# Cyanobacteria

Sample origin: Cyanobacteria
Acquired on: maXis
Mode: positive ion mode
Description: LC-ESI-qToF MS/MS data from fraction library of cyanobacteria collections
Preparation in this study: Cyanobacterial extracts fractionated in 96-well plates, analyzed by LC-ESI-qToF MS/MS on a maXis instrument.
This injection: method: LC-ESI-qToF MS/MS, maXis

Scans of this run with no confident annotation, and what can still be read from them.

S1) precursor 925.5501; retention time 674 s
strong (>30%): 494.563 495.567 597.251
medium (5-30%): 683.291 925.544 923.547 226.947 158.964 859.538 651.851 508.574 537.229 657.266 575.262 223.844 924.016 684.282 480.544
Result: Tentative composition C55H74N4NaO7+. Another ion of the same compound would help confirm this.

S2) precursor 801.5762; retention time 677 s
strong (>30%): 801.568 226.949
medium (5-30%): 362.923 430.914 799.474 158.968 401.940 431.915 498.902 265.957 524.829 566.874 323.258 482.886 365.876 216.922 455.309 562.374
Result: Tentative composition C42H82NaO12+. Another ion of the same compound would help confirm this. Much of the strong signal is not assigned to this ion.

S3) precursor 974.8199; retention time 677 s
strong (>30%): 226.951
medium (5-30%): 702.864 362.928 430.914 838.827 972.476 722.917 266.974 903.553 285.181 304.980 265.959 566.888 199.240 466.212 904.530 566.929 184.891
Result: Tentative composition C63H108NO6+. Much of the strong signal is not assigned to this ion.

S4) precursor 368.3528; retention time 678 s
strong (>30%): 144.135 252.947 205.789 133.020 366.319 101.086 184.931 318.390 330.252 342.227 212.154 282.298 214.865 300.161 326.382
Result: Tentative composition C23H46NO2+. This scan alone may not settle the call.

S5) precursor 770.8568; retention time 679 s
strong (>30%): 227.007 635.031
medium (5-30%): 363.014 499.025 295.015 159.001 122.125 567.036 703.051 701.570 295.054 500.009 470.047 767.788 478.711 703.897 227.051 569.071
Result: Probably not a sample metabolite as such: salt cluster ion, C11H7O18F6Na10+. This scan alone may not settle the call.

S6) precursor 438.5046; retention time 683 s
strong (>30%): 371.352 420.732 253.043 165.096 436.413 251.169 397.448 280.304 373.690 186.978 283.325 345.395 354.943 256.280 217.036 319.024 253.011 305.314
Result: Tentative composition C30H64N+. This scan alone may not settle the call.

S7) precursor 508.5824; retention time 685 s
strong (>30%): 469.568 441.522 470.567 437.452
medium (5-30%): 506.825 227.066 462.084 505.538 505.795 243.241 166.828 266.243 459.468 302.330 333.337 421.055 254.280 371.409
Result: Tentative composition C35H74N+. This scan alone may not settle the call.

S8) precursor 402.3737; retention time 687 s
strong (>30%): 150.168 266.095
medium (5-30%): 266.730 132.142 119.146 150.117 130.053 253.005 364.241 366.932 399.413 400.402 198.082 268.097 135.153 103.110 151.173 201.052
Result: Tentative composition C27H48NO+. This scan alone may not settle the call. Much of the strong signal is not assigned to this ion.

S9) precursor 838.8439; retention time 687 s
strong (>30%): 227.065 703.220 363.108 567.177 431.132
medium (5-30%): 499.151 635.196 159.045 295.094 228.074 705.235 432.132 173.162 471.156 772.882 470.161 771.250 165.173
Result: Probably not a sample metabolite as such: salt cluster ion, C12H8O20F6Na11+. This scan alone may not settle the call.

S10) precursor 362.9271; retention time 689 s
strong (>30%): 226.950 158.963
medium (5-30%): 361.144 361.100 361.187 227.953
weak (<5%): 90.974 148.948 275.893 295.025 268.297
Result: Reads as inorganic or metal-containing ion.

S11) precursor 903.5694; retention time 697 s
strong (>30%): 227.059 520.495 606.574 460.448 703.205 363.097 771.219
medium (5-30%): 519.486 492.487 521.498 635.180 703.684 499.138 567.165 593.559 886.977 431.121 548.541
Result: Tentative composition C55H75N4O7+. This scan alone may not settle the call.

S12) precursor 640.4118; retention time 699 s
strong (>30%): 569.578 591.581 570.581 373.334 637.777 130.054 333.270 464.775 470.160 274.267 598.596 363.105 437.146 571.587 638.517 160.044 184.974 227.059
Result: Tentative composition C33H60NaO10+. What was isolated is the M+1 isotope of that ion.

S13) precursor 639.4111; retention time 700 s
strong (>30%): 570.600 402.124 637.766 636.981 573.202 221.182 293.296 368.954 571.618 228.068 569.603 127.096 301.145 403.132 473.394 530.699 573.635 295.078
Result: Tentative composition C33H60NaO10+. This scan alone may not settle the call.

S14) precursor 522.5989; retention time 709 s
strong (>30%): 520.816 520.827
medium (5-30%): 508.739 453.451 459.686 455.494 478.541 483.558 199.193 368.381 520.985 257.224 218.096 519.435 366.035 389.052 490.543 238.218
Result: Tentative composition C36H76N+. This scan alone may not settle the call.

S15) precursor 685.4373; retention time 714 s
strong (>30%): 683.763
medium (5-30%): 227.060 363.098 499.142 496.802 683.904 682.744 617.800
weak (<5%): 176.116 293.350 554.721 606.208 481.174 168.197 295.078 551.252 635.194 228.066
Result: Ion formula C42H63NaO4P+; adduct and structure open. Another ion of the same compound would help confirm this.

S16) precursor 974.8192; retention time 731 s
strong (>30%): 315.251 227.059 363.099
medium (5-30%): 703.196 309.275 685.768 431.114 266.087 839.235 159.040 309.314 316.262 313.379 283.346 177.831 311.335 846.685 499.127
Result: Tentative composition C63H108NO6+. This scan alone may not settle the call.
Annotated peaks: 316.262 = C21H34NO+; 315.251 = C18H35O4+; 309.314 = C21H41O+; 309.275 = C20H37O2+

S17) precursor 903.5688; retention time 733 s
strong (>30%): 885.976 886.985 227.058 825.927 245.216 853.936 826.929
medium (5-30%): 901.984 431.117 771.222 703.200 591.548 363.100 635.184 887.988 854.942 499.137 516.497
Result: Tentative composition C55H75N4O7+. This scan alone may not settle the call.

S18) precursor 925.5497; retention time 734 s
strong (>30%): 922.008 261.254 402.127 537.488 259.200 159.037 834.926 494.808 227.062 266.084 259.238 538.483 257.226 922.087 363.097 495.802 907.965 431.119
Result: Tentative composition C55H74N4NaO7+. Another ion of the same compound would help confirm this.

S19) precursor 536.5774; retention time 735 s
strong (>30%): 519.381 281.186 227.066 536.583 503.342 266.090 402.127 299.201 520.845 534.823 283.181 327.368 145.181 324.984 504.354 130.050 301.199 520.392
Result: Tentative composition C36H74NO+. This scan alone may not settle the call. Much of the strong signal is not assigned to this ion.

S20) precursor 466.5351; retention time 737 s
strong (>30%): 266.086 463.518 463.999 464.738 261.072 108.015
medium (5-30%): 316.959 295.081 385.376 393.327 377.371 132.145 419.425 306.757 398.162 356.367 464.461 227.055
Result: Tentative composition C32H68N+. This scan alone may not settle the call.

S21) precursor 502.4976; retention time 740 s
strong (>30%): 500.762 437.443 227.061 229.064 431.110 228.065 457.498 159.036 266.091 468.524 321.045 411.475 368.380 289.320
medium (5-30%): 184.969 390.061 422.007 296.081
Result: Tentative composition C32H65NNaO+. Another ion of the same compound would help confirm this.

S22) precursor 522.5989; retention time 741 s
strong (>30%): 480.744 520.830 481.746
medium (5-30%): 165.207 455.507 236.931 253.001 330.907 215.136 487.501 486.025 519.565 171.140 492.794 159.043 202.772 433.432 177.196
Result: Tentative composition C36H76N+. This scan alone may not settle the call.

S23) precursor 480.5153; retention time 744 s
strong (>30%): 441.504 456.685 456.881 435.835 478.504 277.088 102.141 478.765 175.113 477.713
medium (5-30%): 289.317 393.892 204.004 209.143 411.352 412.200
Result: Tentative composition C32H66NO+. This scan alone may not settle the call.

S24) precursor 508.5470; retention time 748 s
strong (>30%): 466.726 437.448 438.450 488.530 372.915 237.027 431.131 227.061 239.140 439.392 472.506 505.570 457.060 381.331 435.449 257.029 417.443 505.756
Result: Tentative composition C34H70NO+. This scan alone may not settle the call.

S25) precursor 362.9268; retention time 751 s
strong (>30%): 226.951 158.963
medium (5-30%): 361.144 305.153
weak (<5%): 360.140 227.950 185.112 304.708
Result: Reads as inorganic or metal-containing ion.
